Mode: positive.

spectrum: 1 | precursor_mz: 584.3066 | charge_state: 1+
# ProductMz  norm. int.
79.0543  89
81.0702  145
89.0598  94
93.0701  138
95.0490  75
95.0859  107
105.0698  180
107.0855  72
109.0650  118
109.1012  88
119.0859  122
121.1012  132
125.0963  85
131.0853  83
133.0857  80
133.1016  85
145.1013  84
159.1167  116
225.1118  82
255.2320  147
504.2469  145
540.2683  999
By mass alone: 159.1167 C12H15+, 145.1013 C11H13+, 133.1016 C10H13+, 133.0857 C6H13O3+, 131.0853 C10H11+, 125.0963 C8H13O+, 121.1012 C9H13+, 119.0859 C9H11+, 109.1012 C8H13+, 109.0650 C7H9O+, 107.0855 C8H11+, 105.0698 C8H9+, 95.0859 C7H11+, 95.0490 C6H7O+, 93.0701 C7H9+, 89.0598 C4H9O2+, 81.0702 C6H9+, 79.0543 C6H7+. Eluted at 10.4 min.

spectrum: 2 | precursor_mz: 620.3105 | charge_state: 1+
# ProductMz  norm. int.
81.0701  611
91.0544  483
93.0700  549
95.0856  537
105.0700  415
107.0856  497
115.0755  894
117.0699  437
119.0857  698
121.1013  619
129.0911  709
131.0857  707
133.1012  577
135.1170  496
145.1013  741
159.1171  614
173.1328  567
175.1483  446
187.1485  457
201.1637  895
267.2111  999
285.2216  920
By mass alone: 173.1328 C13H17+, 159.1171 C12H15+, 145.1013 C11H13+, 135.1170 C10H15+, 133.1012 C10H13+, 131.0857 C10H11+, 129.0911 C7H13O2+, 121.1013 C9H13+, 119.0857 C9H11+, 117.0699 C9H9+, 115.0755 C6H11O2+, 107.0856 C8H11+, 105.0700 C8H9+, 95.0856 C7H11+, 93.0700 C7H9+, 91.0544 C7H7+, 81.0701 C6H9+. Commonly read as 91.0544 (benzyl or tropylium), though other structures fit. Eluted at 10.2 min.

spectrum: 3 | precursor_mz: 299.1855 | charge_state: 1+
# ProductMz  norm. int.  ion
93.0701  112  C7H9+
95.0855  101  C7H11+
105.0698  104  C8H9+
107.0856  202  C8H11+
109.0648  101  C7H9O+
119.0857  159  C9H11+
121.1012  119  C9H13+
123.0805  253  C8H11O+
133.1014  119  C10H13+
147.0808  244  C10H11O+
161.0965  106  C11H13O+
165.0911  999  C10H13O2+
175.0758  124
175.1481  140  C13H19+
193.0859  544
203.1432  599  C14H19O+ (C2H8O4 lost)
211.0964  988  C11H15O4+ (C5H12O lost)
221.1536  282  C14H21O2+ (C2H6O3 lost)
231.1379  99  C15H19O2+ (CH8O3 lost)
240.2323  296
249.1487  501  C15H21O3+ (CH6O2 lost)
267.1596  640  C15H23O4+ (CH4O lost)
Likely formula C16H26O5 ([M+H]+, ion C16H27O5+). Eluted at 8.1 min.
Structure candidates for C16H26O5 [M+H]+, most likely first: Artemether, COC1OC2OC3(C)CCC4C(C)CCC(C1C)C24OO3: 0.45; COC1OC2OC3(C)OC24C(CC3O)C(C)CCC4C1C: 0.11; not listed: 0.44

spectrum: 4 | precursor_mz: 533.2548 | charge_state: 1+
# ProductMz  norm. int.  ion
217.9278  23
471.2581  25
487.2513  37
500.2204  103  C32H28N4O2+•
505.2525  23
515.2444  627  C33H31N4O2+ (H2O lost)
528.2371  22
533.2549  999  C33H33N4O3+ precursor
Likely formula C33H32N4O3 ([M+H]+, ion C33H33N4O3+). Eluted at 11.3 min.

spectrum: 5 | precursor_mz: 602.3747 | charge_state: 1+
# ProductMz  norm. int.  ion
81.0701  99  C6H9+
87.0442  114  C4H7O2+
89.0599  680  C4H9O2+
95.0494  28
97.0649  30
99.0442  999  C5H7O2+
99.0806  180  C6H11O+
107.0858  27
117.0546  45  C5H9O3+
131.0703  36
133.0862  501  C6H13O3+
143.0702  38
143.1069  79  C8H15O2+
173.0964  27
177.1124  92  C8H17O4+
187.1328  26
239.1493  41  C10H23O6+
347.2079  48
357.1815  75
358.1855  125
391.2336  31
585.3463  61
Likely formula C27H52O13 ([M+NH4]+, ion C27H56NO13+). This scan alone may not settle the call. Eluted at 6.5 min.

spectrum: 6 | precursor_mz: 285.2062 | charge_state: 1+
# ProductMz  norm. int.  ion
81.0701  70  C6H9+
91.0543  66  C7H7+
93.0700  216  C7H9+
95.0857  93  C7H11+
105.0699  74  C8H9+
107.0856  168  C8H11+
109.1014  338  C8H13+
119.0857  167  C9H11+
121.0649  258  C8H9O+
121.1013  74  C9H13+
133.1013  818  C10H13+
139.0756  74  C8H11O2+
141.0547  118  C7H9O3+
147.1169  97  C11H15+
151.1120  219  C10H15O+
161.0962  228
179.1068  999
189.1640  297  C14H21+ (C2H8O4 lost)
197.1173  460  C11H17O3+ (C5H12O lost)
204.1469  95
235.1695  392  C15H23O2+ (CH6O2 lost)
250.1521  76
Likely formula C16H28O4 ([M+H]+, ion C16H29O4+). Eluted at 8.7 min.

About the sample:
Source given for the study: Ocean Environmental Samples
MS platform: Q Exactive
Method: Q Exactive
Data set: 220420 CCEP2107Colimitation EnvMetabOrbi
